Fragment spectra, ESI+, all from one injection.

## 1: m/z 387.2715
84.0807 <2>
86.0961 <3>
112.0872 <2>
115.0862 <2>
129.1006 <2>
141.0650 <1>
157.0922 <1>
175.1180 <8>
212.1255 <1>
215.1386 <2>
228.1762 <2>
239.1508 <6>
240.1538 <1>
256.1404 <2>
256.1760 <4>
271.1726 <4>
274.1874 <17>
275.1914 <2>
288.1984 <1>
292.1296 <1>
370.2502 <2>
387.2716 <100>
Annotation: Tentative composition C17H35N6O4+. tR 1.0 min.
Possible structures for C17H34N6O4 [M+H]+ (probability): isoleucylvalylarginine, CCC(C)C(N)C(=O)NC(C(=O)NC(CCCN=C(N)N)C(=O)O)C(C)C 19%; Arg-Val-Ile, CCC(C)C(NC(=O)C(NC(=O)C(N)CCCN=C(N)N)C(C)C)C(=O)O 9%; leucylvalylarginine, CC(C)CC(N)C(=O)NC(C(=O)NC(CCCNC(=N)N)C(=O)O)C(C)C 5%; Ile-Arg-Val, CCC(C)C(N)C(=O)NC(CCCN=C(N)N)C(=O)NC(C(=O)O)C(C)C 5%; Val-Arg-Ile, CCC(C)C(NC(=O)C(CCCN=C(N)N)NC(=O)C(N)C(C)C)C(=O)O 4%; none of these 58%
Fragment ions: 387.2716 = precursor; 274.1874 = C11H24N5O3+; 256.1760 = C11H22N5O2+; 256.1404 = C10H18N5O3+; 239.1508 = C13H21NO3+•; 215.1386 = C10H19N2O3+; 175.1180 = C6H15N4O2+; 141.0650 = C6H9N2O2+; 115.0862 = C5H11N2O+; 112.0872 = C5H10N3+; 86.0961 = C5H12N+; 84.0807 = C5H10N+

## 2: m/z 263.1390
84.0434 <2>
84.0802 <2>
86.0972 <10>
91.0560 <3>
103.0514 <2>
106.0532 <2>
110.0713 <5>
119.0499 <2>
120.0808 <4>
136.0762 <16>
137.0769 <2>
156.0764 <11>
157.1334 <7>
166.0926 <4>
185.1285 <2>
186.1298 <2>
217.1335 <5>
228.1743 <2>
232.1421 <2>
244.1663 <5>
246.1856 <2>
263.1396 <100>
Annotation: Tentative composition C14H19N2O3+. This scan alone may not settle the call. tR 1.0 min.

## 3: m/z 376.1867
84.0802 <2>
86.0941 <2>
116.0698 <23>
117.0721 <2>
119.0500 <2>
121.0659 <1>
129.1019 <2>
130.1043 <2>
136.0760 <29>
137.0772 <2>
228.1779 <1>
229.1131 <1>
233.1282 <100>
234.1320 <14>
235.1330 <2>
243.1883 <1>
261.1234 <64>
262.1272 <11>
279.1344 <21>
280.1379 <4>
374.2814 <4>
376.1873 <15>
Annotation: Likely Pro-Tyr-Pro, O=C(NC(Cc1ccc(O)cc1)C(=O)N1CCCC1C(=O)O)C1CCCN1 or a close isomer (C19H25N3O5, [M+H]+). tR 1.0 min.
Possible structures for C19H25N3O5 [M+H]+ (probability): Pro-Tyr-Pro, O=C(NC(Cc1ccc(O)cc1)C(=O)N1CCCC1C(=O)O)C1CCCN1 74%; none of these 26%
Fragment ions: 376.1873 = precursor; 261.1234 = C14H17N2O3+; 233.1282 = C13H17N2O2+; 136.0760 = C8H10NO+; 116.0698 = C5H10NO2+

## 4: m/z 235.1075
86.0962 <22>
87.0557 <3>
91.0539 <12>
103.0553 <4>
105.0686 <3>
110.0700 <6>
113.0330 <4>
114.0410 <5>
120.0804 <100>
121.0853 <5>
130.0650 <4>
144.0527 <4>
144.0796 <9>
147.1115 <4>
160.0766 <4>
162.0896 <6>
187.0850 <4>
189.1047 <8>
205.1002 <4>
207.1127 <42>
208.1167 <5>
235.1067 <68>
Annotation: Likely CYCLO(-PHE-SER), O=C1NC(Cc2ccccc2)C(=O)NC1CO or a close isomer (C12H14N2O3, [M+H]+). Likely class: Carboxylic acids and derivatives. tR 1.0 min.
Possible structures for C12H14N2O3 [M+H]+ (probability): CYCLO(-PHE-SER), O=C1NC(Cc2ccccc2)C(=O)NC1CO 72%; none of these 28%
Fragment ions: 235.1067 = precursor; 207.1127 = C11H15N2O2+ (CO lost); 187.0850 = C11H11N2O+ (CH4O2 lost); 144.0796 = C10H10N+ (C2H5NO3 lost); 91.0539 = C7H7+

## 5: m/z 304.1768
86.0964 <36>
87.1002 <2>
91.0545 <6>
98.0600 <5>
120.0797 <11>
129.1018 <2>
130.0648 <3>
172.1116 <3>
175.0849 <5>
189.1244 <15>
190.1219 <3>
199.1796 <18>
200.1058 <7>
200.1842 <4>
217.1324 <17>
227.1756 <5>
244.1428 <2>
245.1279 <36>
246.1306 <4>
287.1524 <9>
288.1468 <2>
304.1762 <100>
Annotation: Tentatively N=C(N)NCCCC1NC(=O)C(Cc2ccccc2)NC1=O or a related isomer (C15H21N5O2, [M+H]+). tR 1.0 min.
Possible structures for C15H21N5O2 [M+H]+ (probability): N=C(N)NCCCC1NC(=O)C(Cc2ccccc2)NC1=O 41%; none of these 59%
Fragment ions: 304.1762 = precursor; 245.1279 = C14H17N2O2+ (CH5N3 lost); 244.1428 = C14H18N3O+ (CH4N2O lost); 217.1324 = C13H17N2O+ (C2H5N3O lost); 200.1058 = C13H14NO+; 190.1219 = C12H16NO+; 175.0849 = C8H9N5+•; 172.1116 = C12H14N+; 130.0648 = C9H8N+; 129.1018 = C6H13N2O+; 98.0600 = C5H8NO+; 91.0545 = C7H7+; 86.0964 = C5H12N+

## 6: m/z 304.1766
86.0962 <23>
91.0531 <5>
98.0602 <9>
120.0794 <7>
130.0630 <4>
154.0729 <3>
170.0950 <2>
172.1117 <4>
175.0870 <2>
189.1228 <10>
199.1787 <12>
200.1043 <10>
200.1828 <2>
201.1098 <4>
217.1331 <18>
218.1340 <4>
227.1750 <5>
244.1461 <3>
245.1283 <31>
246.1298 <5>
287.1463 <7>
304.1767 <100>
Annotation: Tentatively N=C(N)NCCCC1NC(=O)C(Cc2ccccc2)NC1=O or a related isomer (C15H21N5O2, [M+H]+). tR 1.0 min.
Possible structures for C15H21N5O2 [M+H]+ (probability): N=C(N)NCCCC1NC(=O)C(Cc2ccccc2)NC1=O 41%; none of these 59%
Fragment ions: 304.1767 = precursor; 245.1283 = C14H17N2O2+ (CH5N3 lost); 217.1331 = C13H17N2O+ (C2H5N3O lost); 200.1043 = C11H12N4+•; 172.1117 = C12H14N+; 170.0950 = C12H12N+; 154.0729 = C7H10N2O2+•; 98.0602 = C5H8NO+; 91.0531 = C7H7+; 86.0962 = C5H12N+

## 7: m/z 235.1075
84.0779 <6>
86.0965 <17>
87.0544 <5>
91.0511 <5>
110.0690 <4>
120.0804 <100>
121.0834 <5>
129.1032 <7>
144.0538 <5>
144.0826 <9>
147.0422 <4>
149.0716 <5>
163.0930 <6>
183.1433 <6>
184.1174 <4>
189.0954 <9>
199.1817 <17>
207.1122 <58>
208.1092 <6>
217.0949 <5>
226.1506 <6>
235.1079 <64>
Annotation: Ion C12H15N2O3+, likely [M+H]+ of C12H14N2O3; structure open. Likely class: Carboxylic acids and derivatives. tR 1.0 min.
Possible structures (probability): Ser-phe, NC(CO)C(=O)NC(Cc1ccccc1)C(=O)O as [M+H-H2O]+ 10%; CYCLO(-PHE-SER), O=C1NC(Cc2ccccc2)C(=O)NC1CO as [M+H]+ 5%; none of these 85%
Fragment ions: 235.1079 = precursor; 207.1122 = C11H15N2O2+ (CO lost); 87.0544 = C3H7N2O+

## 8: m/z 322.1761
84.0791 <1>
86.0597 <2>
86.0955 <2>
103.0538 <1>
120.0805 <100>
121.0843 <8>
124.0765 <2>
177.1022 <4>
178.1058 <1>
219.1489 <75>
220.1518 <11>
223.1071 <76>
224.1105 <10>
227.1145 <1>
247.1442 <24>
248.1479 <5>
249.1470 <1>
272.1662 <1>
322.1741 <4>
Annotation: Likely Val-Phe-Gly, CC(C)C(N)C(=O)NC(Cc1ccccc1)C(=O)NCC(=O)O or a close isomer (C16H23N3O4, [M+H]+). Likely class: Polypeptides. tR 1.1 min.
Possible structures for C16H23N3O4 [M+H]+ (probability): Val-Phe-Gly, CC(C)C(N)C(=O)NC(Cc1ccccc1)C(=O)NCC(=O)O 79%; none of these 21%
Fragment ions: 322.1741 = precursor; 247.1442 = C14H19N2O2+ (C2H5NO2 lost); 223.1071 = C11H15N2O3+ (C5H9NO lost); 219.1489 = C13H19N2O+

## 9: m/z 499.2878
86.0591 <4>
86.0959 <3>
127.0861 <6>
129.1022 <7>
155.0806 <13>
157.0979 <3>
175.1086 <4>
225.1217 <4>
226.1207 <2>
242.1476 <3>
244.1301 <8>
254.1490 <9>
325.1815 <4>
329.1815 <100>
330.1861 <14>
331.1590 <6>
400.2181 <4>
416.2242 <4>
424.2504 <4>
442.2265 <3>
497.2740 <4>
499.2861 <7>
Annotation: Tentative composition C22H39N6O7+. tR 1.1 min.
Fragment ions: 499.2861 = precursor; 331.1590 = C13H23N4O6+; 329.1815 = C14H25N4O5+; 254.1490 = C12H20N3O3+; 155.0806 = C7H11N2O2+; 129.1022 = C6H13N2O+; 127.0861 = C6H11N2O+

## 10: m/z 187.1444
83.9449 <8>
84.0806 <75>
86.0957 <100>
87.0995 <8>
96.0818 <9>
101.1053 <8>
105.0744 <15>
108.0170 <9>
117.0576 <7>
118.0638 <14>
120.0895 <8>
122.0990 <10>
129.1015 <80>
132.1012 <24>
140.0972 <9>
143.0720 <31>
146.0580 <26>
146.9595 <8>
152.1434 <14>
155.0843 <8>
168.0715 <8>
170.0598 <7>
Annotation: Ion C9H19N2O2+, likely [M+H]+ of C9H18N2O2; structure open. This scan alone may not settle the call. tR 1.1 min.
Fragment ions: 132.1012 = C6H14NO2+ (C3H5N lost); 129.1015 = C6H13N2O+ (C3H6O lost); 86.0957 = C5H12N+; 84.0806 = C5H10N+

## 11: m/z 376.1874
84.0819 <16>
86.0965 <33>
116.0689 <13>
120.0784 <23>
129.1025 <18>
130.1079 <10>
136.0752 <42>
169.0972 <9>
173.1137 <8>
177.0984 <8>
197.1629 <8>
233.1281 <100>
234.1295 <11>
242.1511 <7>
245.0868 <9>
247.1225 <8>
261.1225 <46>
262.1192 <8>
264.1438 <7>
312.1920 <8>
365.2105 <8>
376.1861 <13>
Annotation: Ion C19H26N3O5+, likely [M+H]+ of C19H25N3O5; structure open. This scan alone may not settle the call. tR 1.1 min.
Possible structures for C19H25N3O5 [M+H]+ (probability): Pro-Tyr-Pro, O=C(NC(Cc1ccc(O)cc1)C(=O)N1CCCC1C(=O)O)C1CCCN1 14%; none of these 86%
Fragment ions: 376.1861 = precursor; 261.1225 = C14H17N2O3+; 247.1225 = C17H15N2+; 233.1281 = C13H17N2O2+; 169.0972 = C8H13N2O2+; 136.0752 = C8H10NO+; 129.1025 = C6H13N2O+; 86.0965 = C5H12N+

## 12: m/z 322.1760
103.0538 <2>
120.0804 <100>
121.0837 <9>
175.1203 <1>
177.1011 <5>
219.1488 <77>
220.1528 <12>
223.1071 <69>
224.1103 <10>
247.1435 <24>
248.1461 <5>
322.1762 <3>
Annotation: Likely Val-Phe-Gly, CC(C)C(N)C(=O)NC(Cc1ccccc1)C(=O)NCC(=O)O or a close isomer (C16H23N3O4, [M+H]+). Likely class: Polypeptides. tR 1.1 min.
Possible structures for C16H23N3O4 [M+H]+ (probability): Val-Phe-Gly, CC(C)C(N)C(=O)NC(Cc1ccccc1)C(=O)NCC(=O)O 79%; none of these 21%
Fragment ions: 322.1762 = precursor; 247.1435 = C14H19N2O2+ (C2H5NO2 lost); 223.1071 = C11H15N2O3+ (C5H9NO lost); 219.1488 = C13H19N2O+; 177.1011 = C10H13N2O+

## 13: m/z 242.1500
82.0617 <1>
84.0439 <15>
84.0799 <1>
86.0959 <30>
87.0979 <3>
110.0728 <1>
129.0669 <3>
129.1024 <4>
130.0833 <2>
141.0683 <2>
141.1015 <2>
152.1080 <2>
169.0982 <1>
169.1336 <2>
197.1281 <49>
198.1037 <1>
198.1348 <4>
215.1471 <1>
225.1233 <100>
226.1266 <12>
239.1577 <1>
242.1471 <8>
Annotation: Tentatively CC(C)CC1NC(=O)C(CCC(N)=O)NC1=O or a related isomer (C11H19N3O3, [M+H]+). Likely class: Carboxylic acids and derivatives. tR 1.1 min.
Possible structures for C11H19N3O3 [M+H]+ (probability): CC(C)CC1NC(=O)C(CCC(N)=O)NC1=O 62%; 3-(5-butan-2-yl-3,6-dioxopiperazin-2-yl)propanamide, CCC(C)C1NC(=O)C(CCC(N)=O)NC1=O (in silico) 3%; none of these 35%
Fragment ions: 242.1471 = precursor; 225.1233 = C11H17N2O3+ (NH3 lost); 197.1281 = C10H17N2O2+ (CH3NO lost); 86.0959 = C5H12N+; 84.0439 = C4H6NO+

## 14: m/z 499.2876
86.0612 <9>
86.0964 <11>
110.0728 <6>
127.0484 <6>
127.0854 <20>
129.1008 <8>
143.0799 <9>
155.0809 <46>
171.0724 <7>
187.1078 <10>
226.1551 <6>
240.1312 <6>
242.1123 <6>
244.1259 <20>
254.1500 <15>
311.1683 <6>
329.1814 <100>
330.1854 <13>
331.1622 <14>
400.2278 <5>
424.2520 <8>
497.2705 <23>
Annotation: Tentative composition C22H39N6O7+. tR 1.1 min.
Fragment ions: 331.1622 = C15H25NO7+•; 329.1814 = C14H25N4O5+; 254.1500 = C12H20N3O3+; 242.1123 = C10H16N3O4+; 226.1551 = C11H20N3O2+; 187.1078 = C8H15N2O3+; 155.0809 = C7H11N2O2+; 127.0854 = C6H11N2O+; 86.0964 = C5H12N+

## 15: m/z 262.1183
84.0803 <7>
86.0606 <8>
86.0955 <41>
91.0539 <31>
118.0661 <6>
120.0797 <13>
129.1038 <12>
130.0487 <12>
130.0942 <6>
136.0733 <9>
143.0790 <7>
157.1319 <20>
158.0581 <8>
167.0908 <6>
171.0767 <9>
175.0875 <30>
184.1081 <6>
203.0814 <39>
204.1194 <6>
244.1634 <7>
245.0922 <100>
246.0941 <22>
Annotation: Ion C13H16N3O3+, likely [M+H]+ of C13H15N3O3; structure open. tR 1.1 min.
Possible structures for C13H15N3O3 [M+H]+ (probability): 2-[(2S,5S)-5-benzyl-3,6-dioxopiperazin-2-yl]acetamide, NC(=O)CC1NC(=O)C(Cc2ccccc2)NC1=O (in silico) 21%; none of these 79%
Fragment ions: 245.0922 = C13H13N2O3+ (NH3 lost); 203.0814 = C11H11N2O2+ (C2H5NO lost); 171.0767 = C7H11N2O3+ (C6H5N lost); 130.0487 = C5H8NO3+; 91.0539 = C7H7+; 86.0955 = C5H12N+; 86.0606 = C4H8NO+; 84.0803 = C5H10N+

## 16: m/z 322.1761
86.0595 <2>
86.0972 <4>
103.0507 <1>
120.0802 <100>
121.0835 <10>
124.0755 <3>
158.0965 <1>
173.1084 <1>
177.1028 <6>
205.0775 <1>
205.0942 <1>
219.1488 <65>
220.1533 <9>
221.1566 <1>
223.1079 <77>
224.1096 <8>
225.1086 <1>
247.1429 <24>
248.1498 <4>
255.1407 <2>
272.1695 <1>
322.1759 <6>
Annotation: Likely Val-Phe-Gly, CC(C)C(N)C(=O)NC(Cc1ccccc1)C(=O)NCC(=O)O or a close isomer (C16H23N3O4, [M+H]+). Likely class: Polypeptides. tR 1.1 min.
Possible structures for C16H23N3O4 [M+H]+ (probability): Val-Phe-Gly, CC(C)C(N)C(=O)NC(Cc1ccccc1)C(=O)NCC(=O)O 79%; none of these 21%
Fragment ions: 322.1759 = precursor; 247.1429 = C14H19N2O2+ (C2H5NO2 lost); 223.1079 = C11H15N2O3+ (C5H9NO lost); 219.1488 = C13H19N2O+

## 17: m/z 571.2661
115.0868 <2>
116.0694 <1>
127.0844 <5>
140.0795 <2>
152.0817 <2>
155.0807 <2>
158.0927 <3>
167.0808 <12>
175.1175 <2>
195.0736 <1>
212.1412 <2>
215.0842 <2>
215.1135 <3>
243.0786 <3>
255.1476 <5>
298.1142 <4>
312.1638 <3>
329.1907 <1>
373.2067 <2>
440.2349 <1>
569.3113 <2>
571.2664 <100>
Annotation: By mass alone: 167.0808 C8H11N2O2+, 155.0807 C7H11N2O2+, 115.0868 C5H11N2O+. tR 1.2 min.

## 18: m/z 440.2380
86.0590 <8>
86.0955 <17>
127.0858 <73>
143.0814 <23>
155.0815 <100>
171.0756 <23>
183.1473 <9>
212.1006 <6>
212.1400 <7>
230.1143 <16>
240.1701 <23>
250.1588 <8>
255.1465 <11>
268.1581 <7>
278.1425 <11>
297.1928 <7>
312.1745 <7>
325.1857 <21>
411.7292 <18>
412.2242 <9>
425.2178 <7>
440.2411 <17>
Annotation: Tentative composition C25H34N3O2S+. This scan alone may not settle the call. tR 1.2 min.
Fragment ions: 325.1857 = C21H27NS+•; 312.1745 = C23H22N+; 250.1588 = C18H20N+; 240.1701 = C12H22N3O2+; 155.0815 = C7H11N2O2+; 143.0814 = C6H11N2O2+; 127.0858 = C6H11N2O+; 86.0955 = C5H12N+; 86.0590 = C4H8NO+

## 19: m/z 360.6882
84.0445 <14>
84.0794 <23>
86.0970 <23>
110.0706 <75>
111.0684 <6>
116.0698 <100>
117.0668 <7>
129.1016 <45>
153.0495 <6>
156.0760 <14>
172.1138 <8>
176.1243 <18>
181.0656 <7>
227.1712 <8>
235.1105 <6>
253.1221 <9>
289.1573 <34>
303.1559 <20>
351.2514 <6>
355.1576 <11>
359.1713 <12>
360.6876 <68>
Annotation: By mass alone: 156.0760 C6H10N3O2+, 129.1016 C6H13N2O+, 116.0698 C5H10NO2+, 110.0706 C5H8N3+, 84.0445 C4H6NO+. Commonly read as 110.0706 (histidine immonium), though other structures fit. tR 1.2 min.

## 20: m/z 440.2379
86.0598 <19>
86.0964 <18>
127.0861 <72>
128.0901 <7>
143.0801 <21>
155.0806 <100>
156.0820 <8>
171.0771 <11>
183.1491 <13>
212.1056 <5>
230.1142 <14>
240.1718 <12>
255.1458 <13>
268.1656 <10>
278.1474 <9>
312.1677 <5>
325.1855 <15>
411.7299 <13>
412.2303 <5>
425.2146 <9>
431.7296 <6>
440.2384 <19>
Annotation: Tentative composition C25H34N3O2S+. This scan alone may not settle the call. tR 1.2 min.
Fragment ions: 440.2384 = precursor; 325.1855 = C21H27NS+•; 212.1056 = C14H14NO+; 183.1491 = C10H19N2O+; 155.0806 = C7H11N2O2+; 143.0801 = C6H11N2O2+; 127.0861 = C6H11N2O+; 86.0964 = C5H12N+; 86.0598 = C4H8NO+

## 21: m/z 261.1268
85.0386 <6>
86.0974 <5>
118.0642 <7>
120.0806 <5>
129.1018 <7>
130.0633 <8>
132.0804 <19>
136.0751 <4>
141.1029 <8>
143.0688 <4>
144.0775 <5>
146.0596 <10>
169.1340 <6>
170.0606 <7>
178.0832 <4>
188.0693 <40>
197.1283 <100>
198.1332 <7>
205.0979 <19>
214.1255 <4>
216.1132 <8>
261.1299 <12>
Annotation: Ion C11H21N2O3S+, likely [M+H]+ of C11H20N2O3S; structure open. Likely class: Carboxylic acids and derivatives. This scan alone may not settle the call. tR 1.2 min.
Fragment ions: 197.1283 = C10H17N2O2+ (CH4OS lost); 169.1340 = C9H17N2O+ (C2H4O2S lost); 146.0596 = C9H8NO+; 143.0688 = C7H11O3+; 132.0804 = C9H10N+; 129.1018 = C6H13N2O+; 118.0642 = C8H8N+; 85.0386 = C3H5N2O+

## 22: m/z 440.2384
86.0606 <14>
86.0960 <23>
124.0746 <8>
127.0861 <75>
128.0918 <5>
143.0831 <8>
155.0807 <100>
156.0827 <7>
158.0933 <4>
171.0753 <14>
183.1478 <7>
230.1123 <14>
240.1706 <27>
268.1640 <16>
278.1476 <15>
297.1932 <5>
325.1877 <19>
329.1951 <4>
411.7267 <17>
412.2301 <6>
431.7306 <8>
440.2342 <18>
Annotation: Tentative composition C25H34N3O2S+. This scan alone may not settle the call. tR 1.2 min.
Fragment ions: 440.2342 = precursor; 240.1706 = C12H22N3O2+; 230.1123 = C15H18S+•; 183.1478 = C10H19N2O+; 155.0807 = C7H11N2O2+; 127.0861 = C6H11N2O+; 124.0746 = C7H10NO+; 86.0960 = C5H12N+; 86.0606 = C4H8NO+

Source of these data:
Source given for the study: Homo sapiens
Acquired on: maXis
Run details: material: culture supernatant; method: C18 reverse phase, positive ESI, maXis Impact HD; extract: SPE, 100% methanol elution; strain: Propionibacterium propionicum F0230; setting: anaerobic; medium: brain heart infusion broth
Project: HMP cultures full set
